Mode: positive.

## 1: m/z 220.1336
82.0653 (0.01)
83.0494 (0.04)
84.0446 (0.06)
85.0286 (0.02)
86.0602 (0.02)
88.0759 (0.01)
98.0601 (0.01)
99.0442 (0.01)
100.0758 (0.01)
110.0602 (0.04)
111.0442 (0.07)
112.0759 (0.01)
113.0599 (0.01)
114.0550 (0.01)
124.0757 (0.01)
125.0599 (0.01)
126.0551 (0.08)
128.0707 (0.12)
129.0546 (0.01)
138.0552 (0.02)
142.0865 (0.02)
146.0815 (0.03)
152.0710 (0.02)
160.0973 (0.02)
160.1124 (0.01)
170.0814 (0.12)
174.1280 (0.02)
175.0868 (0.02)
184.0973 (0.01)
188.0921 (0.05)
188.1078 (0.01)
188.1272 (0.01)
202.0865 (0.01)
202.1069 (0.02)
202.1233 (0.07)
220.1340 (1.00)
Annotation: C13H18NO2+; most likely C13H17NO2 as [M+H]+. No structure assigned. Confidence 0.79. Elutes at 42 s.
Fragment ions: 220.1340 C13H18NO2+ precursor; 202.1233 C13H16NO+ loss of H2O; 188.1078 C12H14NO+ loss of CH4O; 174.1280 C12H16N+ loss of CH2O2; 160.1124 C11H14N+ loss of C2H4O2; 152.0710 C8H10NO2+ loss of C5H8; 142.0865 C7H12NO2+ loss of C6H6; 138.0552 C7H8NO2+ loss of C6H10; 128.0707 C6H10NO2+ loss of C7H8; 126.0551 C6H8NO2+ loss of C7H10; 125.0599 C7H9O2+ loss of C6H9N; 124.0757 C7H10NO+ loss of C6H8O; 114.0550 C5H8NO2+ loss of C8H10; 113.0599 C6H9O2+ loss of C7H9N; 112.0759 C6H10NO+ loss of C7H8O; 111.0442 C6H7O2+ loss of C7H11N; 110.0602 C6H8NO+ loss of C7H10O; 100.0758 C5H10NO+ loss of C8H8O; 99.0442 C5H7O2+ loss of C8H11N; 98.0601 C5H8NO+ loss of C8H10O; 88.0759 C4H10NO+ loss of C9H8O; 86.0602 C4H8NO+ loss of C9H10O; 85.0286 C4H5O2+ loss of C9H13N; 84.0446 C4H6NO+ loss of C9H12O; 83.0494 C5H7O+ loss of C8H11NO; 82.0653 C5H8N+ loss of C8H10O2

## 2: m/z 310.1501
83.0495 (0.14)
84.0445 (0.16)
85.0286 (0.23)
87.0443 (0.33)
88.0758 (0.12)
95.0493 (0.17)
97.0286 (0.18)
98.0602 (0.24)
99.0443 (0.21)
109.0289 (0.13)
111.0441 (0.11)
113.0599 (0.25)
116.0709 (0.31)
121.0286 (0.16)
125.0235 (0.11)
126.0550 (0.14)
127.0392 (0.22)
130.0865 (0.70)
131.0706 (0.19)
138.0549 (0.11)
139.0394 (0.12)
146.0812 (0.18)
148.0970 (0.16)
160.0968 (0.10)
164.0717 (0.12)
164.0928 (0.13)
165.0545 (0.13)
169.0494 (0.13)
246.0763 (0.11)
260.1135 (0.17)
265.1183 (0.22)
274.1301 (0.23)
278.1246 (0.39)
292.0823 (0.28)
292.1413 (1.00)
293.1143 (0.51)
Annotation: Neutral losses: CH4O to 278.1246, 2 H2O to 274.1301, C6H10O5 to 148.0970, C6H12O6 to 130.0865. Low-mass fragments fit 160.0968 C7H14NO3+, 148.0970 C6H14NO3+, 146.0812 C6H12NO3+, 131.0706 C6H11O3+, 130.0865 C6H12NO2+, 116.0709 C5H10NO2+, 113.0599 C6H9O2+, 109.0289 C6H5O2+, 99.0443 C5H7O2+, 98.0602 C5H8NO+, 97.0286 C5H5O2+, 95.0493 C6H7O+, 88.0758 C4H10NO+, 87.0443 C4H7O2+, 85.0286 C4H5O2+, 84.0445 C4H6NO+, 83.0495 C5H7O+. Often a marker: 84.0445 (glutamate or glutamine fragment); isomers are possible. Elutes at 45 s.

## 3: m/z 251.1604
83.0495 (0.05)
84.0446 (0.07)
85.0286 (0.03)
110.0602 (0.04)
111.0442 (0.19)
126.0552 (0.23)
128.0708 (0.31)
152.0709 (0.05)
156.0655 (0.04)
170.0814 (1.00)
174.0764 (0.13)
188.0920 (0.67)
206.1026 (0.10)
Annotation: C10H23N2O5+; most likely C10H19NO5 as [M+NH4]+. No structure assigned. Likely class: Organooxygen compounds. Confidence 0.80. Elutes at 50 s.
Fragment ions: 206.1026 C8H16NO5+ loss of C2H7N; 188.0920 C8H14NO4+ loss of C2H9NO; 174.0764 C7H12NO4+ loss of C3H11NO; 170.0814 C8H12NO3+ loss of C2H11NO2; 152.0709 C8H10NO2+ loss of C2H13NO3; 128.0708 C6H10NO2+ loss of C4H13NO3; 126.0552 C6H8NO2+ loss of C4H15NO3; 111.0442 C6H7O2+ loss of C4H16N2O3; 110.0602 C6H8NO+ loss of C4H15NO4; 84.0446 C4H6NO+ loss of C6H17NO4; 83.0495 C5H7O+ loss of C5H16N2O4

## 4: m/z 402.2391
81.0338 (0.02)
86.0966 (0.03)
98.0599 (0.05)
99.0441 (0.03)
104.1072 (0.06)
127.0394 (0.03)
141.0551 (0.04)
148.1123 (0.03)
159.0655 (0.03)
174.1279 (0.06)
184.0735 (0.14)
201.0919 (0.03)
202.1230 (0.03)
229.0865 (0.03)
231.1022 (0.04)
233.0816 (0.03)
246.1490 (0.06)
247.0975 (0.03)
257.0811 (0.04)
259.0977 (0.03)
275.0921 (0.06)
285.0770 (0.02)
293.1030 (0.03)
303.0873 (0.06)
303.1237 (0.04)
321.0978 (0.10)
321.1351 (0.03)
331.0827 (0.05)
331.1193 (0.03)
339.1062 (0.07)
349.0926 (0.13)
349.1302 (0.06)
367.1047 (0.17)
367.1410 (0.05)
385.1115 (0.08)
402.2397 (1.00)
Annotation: Low-mass fragments fit 174.1279 C12H16N+, 159.0655 C7H11O4+, 148.1123 C10H14N+, 141.0551 C7H9O3+, 127.0394 C6H7O3+, 104.1072 C5H14NO+, 99.0441 C5H7O2+, 98.0599 C5H8NO+, 86.0966 C5H12N+, 81.0338 C5H5O+. Often a marker: 104.1072 (choline); isomers are possible. Elutes at 120 s.

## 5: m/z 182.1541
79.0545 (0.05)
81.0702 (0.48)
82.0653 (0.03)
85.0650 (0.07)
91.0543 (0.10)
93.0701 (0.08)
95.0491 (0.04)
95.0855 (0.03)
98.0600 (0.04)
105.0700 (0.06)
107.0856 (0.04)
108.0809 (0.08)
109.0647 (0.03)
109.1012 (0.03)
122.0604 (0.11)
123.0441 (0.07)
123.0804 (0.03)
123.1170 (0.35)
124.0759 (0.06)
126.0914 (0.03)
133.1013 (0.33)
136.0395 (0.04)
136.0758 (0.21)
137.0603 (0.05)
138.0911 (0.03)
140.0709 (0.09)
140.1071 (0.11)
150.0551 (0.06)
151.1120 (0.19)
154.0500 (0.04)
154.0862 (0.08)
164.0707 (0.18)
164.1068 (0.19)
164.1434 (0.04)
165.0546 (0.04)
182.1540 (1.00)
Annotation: C11H20NO+; most likely C11H19NO as [M+H]+. No structure assigned. Confidence 0.85. Elutes at 142 s.
Fragment ions: 182.1540 C11H20NO+ precursor; 164.1434 C11H18N+ loss of H2O; 151.1120 C10H15O+ loss of CH5N; 140.1071 C8H14NO+ loss of C3H6; 138.0911 C8H12NO+ loss of C3H8; 126.0914 C7H12NO+ loss of C4H8; 124.0759 C7H10NO+ loss of C4H10; 123.1170 C9H15+ loss of C2H5NO; 123.0804 C8H11O+ loss of C3H9N; 109.1012 C8H13+ loss of C3H7NO; 109.0647 C7H9O+ loss of C4H11N; 108.0809 C7H10N+ loss of C4H10O; 107.0856 C8H11+ loss of C3H9NO; 105.0700 C8H9+ loss of C3H11NO; 98.0600 C5H8NO+ loss of C6H12; 95.0855 C7H11+ loss of C4H9NO; 95.0491 C6H7O+ loss of C5H13N; 93.0701 C7H9+ loss of C4H11NO; 91.0543 C7H7+ loss of C4H13NO; 85.0650 C5H9O+ loss of C6H11N; 82.0653 C5H8N+ loss of C6H12O; 81.0702 C6H9+ loss of C5H11NO; 79.0545 C6H7+ loss of C5H13NO

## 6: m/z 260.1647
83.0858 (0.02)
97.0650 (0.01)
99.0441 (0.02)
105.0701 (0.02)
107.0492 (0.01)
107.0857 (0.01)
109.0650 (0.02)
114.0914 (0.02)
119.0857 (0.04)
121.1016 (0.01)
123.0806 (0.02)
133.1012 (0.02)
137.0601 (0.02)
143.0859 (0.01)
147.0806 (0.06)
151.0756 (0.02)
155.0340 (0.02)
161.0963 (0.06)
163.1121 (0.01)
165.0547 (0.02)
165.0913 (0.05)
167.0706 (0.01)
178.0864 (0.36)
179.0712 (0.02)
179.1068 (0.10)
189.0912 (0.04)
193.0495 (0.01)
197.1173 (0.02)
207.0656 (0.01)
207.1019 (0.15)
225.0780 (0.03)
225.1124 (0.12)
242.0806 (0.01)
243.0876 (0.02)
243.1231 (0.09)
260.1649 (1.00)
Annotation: Tentative composition C16H22NO2+. Confidence 0.84. Elutes at 218 s.
Fragment ions: 260.1649 C16H22NO2+ precursor; 189.0912 C12H13O2+ loss of C4H9N; 179.1068 C11H15O2+ loss of C5H7N; 178.0864 C10H12NO2+ loss of C6H10; 165.0913 C10H13O2+ loss of C6H9N; 161.0963 C11H13O+ loss of C5H9NO; 151.0756 C9H11O2+ loss of C7H11N; 147.0806 C10H11O+ loss of C6H11NO; 137.0601 C8H9O2+ loss of C8H13N; 123.0806 C8H11O+ loss of C8H11NO; 119.0857 C9H11+ loss of C7H11NO2; 114.0914 C6H12NO+ loss of C10H10O; 109.0650 C7H9O+ loss of C9H13NO; 105.0701 C8H9+ loss of C8H13NO2; 99.0441 C5H7O2+ loss of C11H15N; 83.0858 C6H11+ loss of C10H11NO2

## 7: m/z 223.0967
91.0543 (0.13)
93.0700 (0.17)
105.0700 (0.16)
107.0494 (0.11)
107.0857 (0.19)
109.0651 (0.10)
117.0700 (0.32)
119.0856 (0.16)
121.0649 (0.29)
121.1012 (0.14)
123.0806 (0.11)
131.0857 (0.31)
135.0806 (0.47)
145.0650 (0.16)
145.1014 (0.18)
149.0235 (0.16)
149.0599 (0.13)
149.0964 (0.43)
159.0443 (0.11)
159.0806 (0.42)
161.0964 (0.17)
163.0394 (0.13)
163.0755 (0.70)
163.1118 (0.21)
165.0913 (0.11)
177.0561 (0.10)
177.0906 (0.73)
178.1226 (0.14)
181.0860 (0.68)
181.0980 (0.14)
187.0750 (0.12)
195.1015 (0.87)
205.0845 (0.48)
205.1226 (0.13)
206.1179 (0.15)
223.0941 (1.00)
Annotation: Neutral losses: CO to 195.1015, C2H2O to 181.0860, CH2O2 to 177.0906, C2H4O2 to 163.0755. Low-mass fragments fit 165.0913 C10H13O2+, 163.1118 C11H15O+, 135.0806 C9H11O+, 123.0806 C8H11O+, 121.0649 C8H9O+, 119.0856 C9H11+, 117.0700 C9H9+, 109.0651 C7H9O+, 107.0857 C8H11+, 107.0494 C7H7O+, 105.0700 C8H9+, 93.0700 C7H9+, 91.0543 C7H7+. Elutes at 225 s.

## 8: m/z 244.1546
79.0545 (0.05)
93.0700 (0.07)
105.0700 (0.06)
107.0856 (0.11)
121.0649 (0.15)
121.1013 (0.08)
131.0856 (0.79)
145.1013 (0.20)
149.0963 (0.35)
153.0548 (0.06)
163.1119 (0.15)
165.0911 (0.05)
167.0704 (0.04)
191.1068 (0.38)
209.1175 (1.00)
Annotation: Tentatively 12-hydroxyjasmonic acid, O=C(O)CC1CCC(=O)C1CC=CCCO or a related isomer (C12H18O4, [M+NH4]+). Likely class: Fatty Acyls. Confidence 0.69. Elutes at 239 s.
Fragment ions: 209.1175 C12H17O3+ loss of H2O + NH3; 191.1068 C12H15O2+ loss of 2 H2O + NH3; 167.0704 C9H11O3+ loss of C3H11NO; 165.0911 C10H13O2+ loss of C2H9NO2; 163.1119 C11H15O+ loss of CH7NO3; 121.0649 C8H9O+ loss of C4H13NO3; 107.0856 C8H11+ loss of C4H11NO4; 105.0700 C8H9+ loss of C4H13NO4; 93.0700 C7H9+ loss of C5H13NO4; 79.0545 C6H7+ loss of C6H15NO4
Ranked candidates for C12H18O4 [M+NH4]+: 12-hydroxyjasmonic acid, O=C(O)CC1CCC(=O)C1CC=CCCO (20%); 4'-hydroxyjasmonic acid, CC(O)C=CCC1C(=O)CCC1CC(=O)O (4%); other (76%)

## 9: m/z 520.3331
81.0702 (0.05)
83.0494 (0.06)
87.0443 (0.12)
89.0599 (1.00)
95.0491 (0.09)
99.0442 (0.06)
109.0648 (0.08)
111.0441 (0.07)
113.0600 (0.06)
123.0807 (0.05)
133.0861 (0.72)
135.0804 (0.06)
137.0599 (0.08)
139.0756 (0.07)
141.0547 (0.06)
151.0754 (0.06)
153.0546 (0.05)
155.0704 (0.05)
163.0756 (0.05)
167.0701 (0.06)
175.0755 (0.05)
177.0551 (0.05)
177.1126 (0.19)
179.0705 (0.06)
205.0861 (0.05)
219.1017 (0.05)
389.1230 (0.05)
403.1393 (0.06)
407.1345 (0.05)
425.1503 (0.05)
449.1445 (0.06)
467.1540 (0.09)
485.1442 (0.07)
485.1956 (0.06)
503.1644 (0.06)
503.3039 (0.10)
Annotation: Likely undecaethylene glycol, OCCOCCOCCOCCOCCOCCOCCOCCOCCOCCOCCO (C22H46O12, [M+NH4]+). Confidence 0.75. Elutes at 249 s.
Fragment ions: 219.1017 C13H15O3+; 205.0861 C12H13O3+; 179.0705 C10H11O3+; 177.1126 C8H17O4+ (piece *CCOCCOCCOCCO); 177.0551 C10H9O3+; 175.0755 C11H11O2+; 167.0701 C9H11O3+; 163.0756 C10H11O2+; 155.0704 C8H11O3+; 153.0546 C8H9O3+; 151.0754 C9H11O2+; 141.0547 C7H9O3+; 139.0756 C8H11O2+; 137.0599 C8H9O2+; 135.0804 C9H11O+; 123.0807 C8H11O+; 113.0600 C6H9O2+; 111.0441 C6H7O2+; 109.0648 C7H9O+; 99.0442 C5H7O2+; 95.0491 C6H7O+; 89.0599 C4H9O2+ (piece *CCOCCO); 87.0443 C4H7O2+; 83.0494 C5H7O+; 81.0702 C6H9+
Ranked candidates for C22H46O12 [M+NH4]+: undecaethylene glycol, OCCOCCOCCOCCOCCOCCOCCOCCOCCOCCOCCO (75%); other (25%)

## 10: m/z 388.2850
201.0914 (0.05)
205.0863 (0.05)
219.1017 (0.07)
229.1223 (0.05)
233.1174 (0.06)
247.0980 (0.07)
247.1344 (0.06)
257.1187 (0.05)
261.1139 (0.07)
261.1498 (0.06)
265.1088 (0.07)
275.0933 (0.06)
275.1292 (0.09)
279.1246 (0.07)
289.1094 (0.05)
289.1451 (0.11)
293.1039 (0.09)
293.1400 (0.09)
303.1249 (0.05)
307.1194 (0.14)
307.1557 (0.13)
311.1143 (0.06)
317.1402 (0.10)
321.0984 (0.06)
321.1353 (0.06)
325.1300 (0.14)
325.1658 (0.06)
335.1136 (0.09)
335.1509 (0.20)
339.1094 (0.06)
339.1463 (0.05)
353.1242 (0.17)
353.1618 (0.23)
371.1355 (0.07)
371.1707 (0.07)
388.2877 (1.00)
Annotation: Not annotated. Elutes at 307 s.

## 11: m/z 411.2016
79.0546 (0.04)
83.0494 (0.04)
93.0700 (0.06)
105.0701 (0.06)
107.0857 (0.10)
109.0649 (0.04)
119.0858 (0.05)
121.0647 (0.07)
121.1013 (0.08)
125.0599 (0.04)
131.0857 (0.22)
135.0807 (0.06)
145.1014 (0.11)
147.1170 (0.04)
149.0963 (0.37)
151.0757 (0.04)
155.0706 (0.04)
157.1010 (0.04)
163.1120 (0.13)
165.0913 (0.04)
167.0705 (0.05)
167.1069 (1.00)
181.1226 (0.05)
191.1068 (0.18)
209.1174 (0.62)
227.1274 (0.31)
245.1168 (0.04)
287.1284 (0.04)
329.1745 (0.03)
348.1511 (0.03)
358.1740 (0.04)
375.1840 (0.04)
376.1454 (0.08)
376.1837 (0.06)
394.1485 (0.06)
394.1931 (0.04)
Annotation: C21H31O8+; most likely C21H30O8 as [M+H]+. No structure assigned. Confidence 0.83. Elutes at 362 s.
Fragment ions: 227.1274 C12H19O4+ loss of C9H12O4; 209.1174 C12H17O3+; 191.1068 C12H15O2+; 181.1226 C11H17O2+; 167.1069 C10H15O2+; 167.0705 C9H11O3+; 163.1120 C11H15O+; 135.0807 C9H11O+; 121.0647 C8H9O+; 119.0858 C9H11+; 109.0649 C7H9O+; 107.0857 C8H11+; 105.0701 C8H9+; 93.0700 C7H9+; 83.0494 C5H7O+; 79.0546 C6H7+

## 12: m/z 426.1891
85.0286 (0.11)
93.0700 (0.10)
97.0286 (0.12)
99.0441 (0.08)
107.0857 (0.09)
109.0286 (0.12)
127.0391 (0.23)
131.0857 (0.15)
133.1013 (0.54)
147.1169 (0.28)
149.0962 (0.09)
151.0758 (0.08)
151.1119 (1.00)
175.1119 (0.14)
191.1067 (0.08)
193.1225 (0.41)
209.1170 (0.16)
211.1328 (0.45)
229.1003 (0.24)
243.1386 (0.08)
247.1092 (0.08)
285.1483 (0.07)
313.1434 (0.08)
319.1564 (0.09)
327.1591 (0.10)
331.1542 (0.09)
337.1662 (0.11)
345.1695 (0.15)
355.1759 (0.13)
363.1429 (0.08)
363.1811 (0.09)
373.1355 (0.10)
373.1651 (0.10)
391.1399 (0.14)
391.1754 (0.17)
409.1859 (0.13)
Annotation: Formula candidates: C17H33NO9P+ (score 0.69, explains 91%); C22H29NNaO6+ (score 0.18, explains 91%). Assuming C17H33NO9P+: main product ions: 247.1092 C11H20O4P+, 243.1386 C16H19O2+, 211.1328 C12H19O3+, 209.1170 C12H17O3+, 193.1225 C12H17O2+, 191.1067 C12H15O2+, 175.1119 C12H15O+, 151.1119 C10H15O+, 151.0758 C9H11O2+, 147.1169 C11H15+, 127.0391 C6H7O3+, 109.0286 C6H5O2+, 107.0857 C8H11+, 99.0441 C5H7O2+, 97.0286 C5H5O2+, 93.0700 C7H9+, 85.0286 C4H5O2+. Elutes at 365 s.

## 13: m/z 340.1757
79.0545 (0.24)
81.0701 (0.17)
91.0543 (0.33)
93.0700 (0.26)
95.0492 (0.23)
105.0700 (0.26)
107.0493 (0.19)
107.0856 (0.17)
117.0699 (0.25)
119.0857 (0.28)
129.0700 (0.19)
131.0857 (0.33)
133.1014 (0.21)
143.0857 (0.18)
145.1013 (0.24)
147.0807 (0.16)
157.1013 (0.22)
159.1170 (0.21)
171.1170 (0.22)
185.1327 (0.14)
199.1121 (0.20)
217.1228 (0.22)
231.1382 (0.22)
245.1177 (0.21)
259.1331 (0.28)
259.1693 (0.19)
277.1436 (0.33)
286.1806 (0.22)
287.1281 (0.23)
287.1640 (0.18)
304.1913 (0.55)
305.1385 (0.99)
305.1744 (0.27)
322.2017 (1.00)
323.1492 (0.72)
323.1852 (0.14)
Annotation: C17H26NO6+; most likely C17H22O6 as [M+NH4]+. No structure assigned. Confidence 0.84. Elutes at 365 s.
Fragment ions: 323.1492 C17H23O6+ loss of NH3; 305.1385 C17H21O5+ loss of H2O + NH3; 287.1281 C17H19O4+ loss of 2 H2O + NH3; 277.1436 C16H21O4+ loss of CH5NO2; 259.1331 C16H19O3+ loss of CH7NO3; 245.1177 C15H17O3+ loss of C2H9NO3; 231.1382 C15H19O2+ loss of C2H7NO4; 217.1228 C14H17O2+ loss of C3H9NO4; 199.1121 C14H15O+ loss of C3H11NO5; 185.1327 C14H17+ loss of C3H9NO6; 171.1170 C13H15+ loss of C4H11NO6; 159.1170 C12H15+ loss of C5H11NO6; 157.1013 C12H13+ loss of C5H13NO6; 147.0807 C10H11O+ loss of C7H15NO5; 143.0857 C11H11+ loss of C6H15NO6; 129.0700 C10H9+; 119.0857 C9H11+; 117.0699 C9H9+; 107.0856 C8H11+; 107.0493 C7H7O+; 105.0700 C8H9+; 95.0492 C6H7O+; 93.0700 C7H9+; 91.0543 C7H7+; 81.0701 C6H9+; 79.0545 C6H7+

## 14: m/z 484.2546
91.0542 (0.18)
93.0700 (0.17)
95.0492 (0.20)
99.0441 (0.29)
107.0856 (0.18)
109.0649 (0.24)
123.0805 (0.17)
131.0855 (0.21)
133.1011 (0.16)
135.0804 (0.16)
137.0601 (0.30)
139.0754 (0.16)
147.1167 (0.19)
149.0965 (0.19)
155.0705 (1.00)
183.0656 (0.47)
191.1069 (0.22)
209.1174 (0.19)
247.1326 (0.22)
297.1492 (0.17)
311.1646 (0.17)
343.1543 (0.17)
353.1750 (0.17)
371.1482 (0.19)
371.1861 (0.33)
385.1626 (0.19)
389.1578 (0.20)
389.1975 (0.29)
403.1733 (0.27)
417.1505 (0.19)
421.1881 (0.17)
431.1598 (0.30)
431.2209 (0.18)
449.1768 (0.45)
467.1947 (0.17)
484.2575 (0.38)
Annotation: Tentative composition C24H38NO9+. This spectrum alone may not be enough to confirm it. Confidence 0.53. Elutes at 378 s.
Fragment ions: 484.2575 C24H38NO9+ precursor; 389.1975 C22H29O6+ loss of C2H9NO3; 371.1861 C22H27O5+ loss of C2H11NO4; 353.1750 C22H25O4+ loss of C2H13NO5; 247.1326 C15H19O3+; 209.1174 C12H17O3+; 191.1069 C12H15O2+; 183.0656 C9H11O4+; 155.0705 C8H11O3+; 147.1167 C11H15+; 139.0754 C8H11O2+; 137.0601 C8H9O2+; 135.0804 C9H11O+; 123.0805 C8H11O+; 109.0649 C7H9O+; 107.0856 C8H11+; 99.0441 C5H7O2+; 95.0492 C6H7O+; 93.0700 C7H9+; 91.0542 C7H7+

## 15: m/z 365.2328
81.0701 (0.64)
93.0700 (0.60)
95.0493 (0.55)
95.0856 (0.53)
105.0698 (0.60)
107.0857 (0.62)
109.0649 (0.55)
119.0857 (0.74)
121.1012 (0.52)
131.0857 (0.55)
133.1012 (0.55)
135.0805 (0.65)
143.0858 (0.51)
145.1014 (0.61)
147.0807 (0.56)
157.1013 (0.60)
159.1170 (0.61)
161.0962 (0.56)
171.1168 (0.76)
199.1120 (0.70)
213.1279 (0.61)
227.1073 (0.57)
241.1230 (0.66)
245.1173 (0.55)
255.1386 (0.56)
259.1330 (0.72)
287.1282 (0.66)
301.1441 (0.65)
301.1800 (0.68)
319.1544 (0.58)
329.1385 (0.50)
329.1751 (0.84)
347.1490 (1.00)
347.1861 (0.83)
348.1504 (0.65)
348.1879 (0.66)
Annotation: C21H33O5+; most likely C21H32O5 as [M+H]+. No structure assigned. Confidence 0.71. Elutes at 384 s.
Fragment ions: 301.1800 C19H25O3+ loss of C2H8O2; 199.1120 C14H15O+ loss of C7H18O4; 171.1168 C13H15+ loss of C8H18O5; 161.0962 C11H13O+; 159.1170 C12H15+; 157.1013 C12H13+; 147.0807 C10H11O+; 143.0858 C11H11+; 135.0805 C9H11O+; 119.0857 C9H11+; 109.0649 C7H9O+; 107.0857 C8H11+; 105.0698 C8H9+; 95.0856 C7H11+; 95.0493 C6H7O+; 93.0700 C7H9+; 81.0701 C6H9+

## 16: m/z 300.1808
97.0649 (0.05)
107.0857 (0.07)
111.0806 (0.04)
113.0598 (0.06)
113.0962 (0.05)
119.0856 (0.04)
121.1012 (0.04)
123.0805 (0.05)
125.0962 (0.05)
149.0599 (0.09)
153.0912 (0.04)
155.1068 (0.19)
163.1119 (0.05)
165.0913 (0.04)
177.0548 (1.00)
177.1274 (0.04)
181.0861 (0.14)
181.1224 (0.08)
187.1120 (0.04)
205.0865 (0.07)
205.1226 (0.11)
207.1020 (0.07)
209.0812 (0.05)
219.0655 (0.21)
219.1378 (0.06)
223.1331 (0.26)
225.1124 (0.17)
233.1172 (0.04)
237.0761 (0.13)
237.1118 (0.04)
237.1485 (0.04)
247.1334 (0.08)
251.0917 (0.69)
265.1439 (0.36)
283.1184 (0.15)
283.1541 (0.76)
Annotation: C15H26NO5+; most likely C15H22O5 as [M+NH4]+. No structure assigned. Much of the strong signal is not assigned to this ion. Elutes at 391 s.

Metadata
Source given for the study: Ocean Environmental Samples
Acquired on: Q Exactive
Setting: ocean, CCE P2107 cruise
Method: Q Exactive
Study: 220420 CCEP2107JA EnvMetabOrbi
